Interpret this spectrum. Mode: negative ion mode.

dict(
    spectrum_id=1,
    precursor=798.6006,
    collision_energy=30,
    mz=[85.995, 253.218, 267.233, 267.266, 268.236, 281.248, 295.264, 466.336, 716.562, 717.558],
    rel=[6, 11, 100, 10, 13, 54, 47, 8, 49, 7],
    ion=["", "C16H29O2-", "C17H31O2-", "", "", "C18H33O2-", "C19H35O2-", "", "C40H79NO7P-", "C44H78O5P-"]
)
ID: C45H85NO8P-; most likely C45H86NO8P as [M-H]-. No structure assigned. Likely class: Glycerophospholipids. Confidence 0.87. The spectrum may be mixed. Elutes at 16.2 min.

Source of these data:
Species: Caenorhabditis elegans
MS platform: Thermo Orbitrap ID-X Tribrid
Sample: medium: NGM plates with OP50, 51 mM NaCl; time: day 1 adult; material: whole worms (day 1 adults); method: negative mode lipidomics, C18; genotype: wild type; chromatography: Reversed phase; Thermo Accucore Vanquish C18+ UHPLC (100 x 2.1mm, 1.5um)
Dataset: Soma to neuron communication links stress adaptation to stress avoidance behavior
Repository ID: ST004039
